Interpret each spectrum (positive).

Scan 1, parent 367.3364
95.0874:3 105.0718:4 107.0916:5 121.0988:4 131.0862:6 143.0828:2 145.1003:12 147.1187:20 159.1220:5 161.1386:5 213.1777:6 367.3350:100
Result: Tentative composition C27H43+. A better scan would help confirm this. RT = 10.8 min

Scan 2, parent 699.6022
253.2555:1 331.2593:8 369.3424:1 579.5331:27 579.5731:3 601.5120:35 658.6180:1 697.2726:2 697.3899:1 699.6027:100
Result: Reads as inorganic or metal-containing ion. Confidence 0.80. RT = 11.0 min

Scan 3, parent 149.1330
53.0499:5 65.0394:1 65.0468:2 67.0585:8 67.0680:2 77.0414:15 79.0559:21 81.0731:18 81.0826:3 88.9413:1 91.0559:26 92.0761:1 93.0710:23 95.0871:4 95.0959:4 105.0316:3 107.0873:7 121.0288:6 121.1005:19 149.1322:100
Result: Precursor loses C3H6 to 107.0873, C4H8 to 93.0710. No confident formula. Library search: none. RT = 10.9 min

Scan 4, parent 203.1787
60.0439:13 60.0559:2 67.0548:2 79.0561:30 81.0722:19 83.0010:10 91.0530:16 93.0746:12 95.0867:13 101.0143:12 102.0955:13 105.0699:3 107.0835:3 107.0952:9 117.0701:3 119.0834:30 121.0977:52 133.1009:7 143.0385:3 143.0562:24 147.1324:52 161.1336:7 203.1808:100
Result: Ion formula C15H23+; adduct and structure open. A better scan would help confirm this. Some main peaks are unassigned, so the spectrum may be mixed. RT = 10.9 min

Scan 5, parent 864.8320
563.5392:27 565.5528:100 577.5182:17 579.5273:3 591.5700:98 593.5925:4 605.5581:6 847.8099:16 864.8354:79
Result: Tentative composition C55H110NO5+. A better scan would help confirm this. Confidence 0.80. RT = 11.2 min.
Annotated peaks: m/z 563.5392 C37H71O3+; m/z 591.5700 C39H75O3+; m/z 847.8099 C55H107O5+ loss of NH3; m/z 864.8354 C55H110NO5+ (precursor)

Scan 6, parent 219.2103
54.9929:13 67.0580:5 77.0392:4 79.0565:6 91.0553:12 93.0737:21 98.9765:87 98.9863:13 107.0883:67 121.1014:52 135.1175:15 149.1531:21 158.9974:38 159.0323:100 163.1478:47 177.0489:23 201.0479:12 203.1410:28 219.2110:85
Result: Tentative composition C16H27+. This spectrum alone may not be enough to confirm it. Some main peaks are unassigned, so the spectrum may be mixed. RT = 11.0 min

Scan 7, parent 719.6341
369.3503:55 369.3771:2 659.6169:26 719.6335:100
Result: Tentative composition C49H83O3+. A better scan would help confirm this. RT = 10.9 min

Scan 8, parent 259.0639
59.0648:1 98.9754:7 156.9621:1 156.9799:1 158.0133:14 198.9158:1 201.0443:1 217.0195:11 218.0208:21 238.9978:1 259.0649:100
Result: Probably not a sample metabolite as such: iron adduct ion, FeC13H17NO+. Confidence 0.67. RT = 11.5 min

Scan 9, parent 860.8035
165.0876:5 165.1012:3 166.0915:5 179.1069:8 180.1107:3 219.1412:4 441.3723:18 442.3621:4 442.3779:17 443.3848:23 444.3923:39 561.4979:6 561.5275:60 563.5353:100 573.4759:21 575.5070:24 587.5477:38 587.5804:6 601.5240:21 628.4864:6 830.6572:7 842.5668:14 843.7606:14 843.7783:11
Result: Ion formula C55H106NO5+; adduct and structure open. RT = 10.8 min

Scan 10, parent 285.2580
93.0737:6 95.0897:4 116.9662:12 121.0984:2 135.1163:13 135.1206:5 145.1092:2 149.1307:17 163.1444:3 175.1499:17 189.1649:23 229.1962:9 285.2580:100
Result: Tentative composition C21H33+. A better scan would help confirm this. RT = 11.0 min

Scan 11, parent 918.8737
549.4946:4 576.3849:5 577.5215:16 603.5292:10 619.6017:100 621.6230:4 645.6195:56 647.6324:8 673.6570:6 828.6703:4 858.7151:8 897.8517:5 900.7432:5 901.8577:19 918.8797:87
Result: Tentative composition C59H114NO5+. RT = 11.4 min

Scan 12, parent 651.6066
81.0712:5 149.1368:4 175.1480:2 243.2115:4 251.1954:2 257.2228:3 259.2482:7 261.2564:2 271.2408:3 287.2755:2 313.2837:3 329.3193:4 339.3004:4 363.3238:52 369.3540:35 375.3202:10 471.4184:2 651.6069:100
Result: Ion formula C45H79O2+; adduct and structure open. A better scan would help confirm this. RT = 11.0 min

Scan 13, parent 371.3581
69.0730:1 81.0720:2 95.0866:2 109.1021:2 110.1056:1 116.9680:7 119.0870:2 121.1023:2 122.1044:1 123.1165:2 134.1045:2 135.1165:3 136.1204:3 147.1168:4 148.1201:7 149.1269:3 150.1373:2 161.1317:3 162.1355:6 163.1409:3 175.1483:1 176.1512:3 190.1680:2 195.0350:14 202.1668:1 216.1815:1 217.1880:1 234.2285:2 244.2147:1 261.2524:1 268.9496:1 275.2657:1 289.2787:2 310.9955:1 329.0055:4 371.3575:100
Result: Fragments with one fitting formula: 147.1168 C11H15+, 135.1165 C10H15+, 123.1165 C9H15+, 109.1021 C8H13+. No confident formula. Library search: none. RT = 11.0 min

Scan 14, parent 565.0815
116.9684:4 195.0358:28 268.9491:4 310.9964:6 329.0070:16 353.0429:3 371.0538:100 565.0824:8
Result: Candidate ion formulas, none certain: C16H27N2O16P2+ (score 0.30, explains 93%). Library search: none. RT = 12.9 min

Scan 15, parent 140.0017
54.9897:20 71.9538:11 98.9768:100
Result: Reads as inorganic or metal-containing ion. Confidence 0.80. RT = 13.1 min

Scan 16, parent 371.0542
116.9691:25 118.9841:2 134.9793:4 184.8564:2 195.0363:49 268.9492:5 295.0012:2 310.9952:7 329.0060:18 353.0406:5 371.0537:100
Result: Reads as metal adduct ion. Confidence 0.78. RT = 12.9 min

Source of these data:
Source: Homo sapiens
Sample: method: QTOF positive mode; material: plasma
Title: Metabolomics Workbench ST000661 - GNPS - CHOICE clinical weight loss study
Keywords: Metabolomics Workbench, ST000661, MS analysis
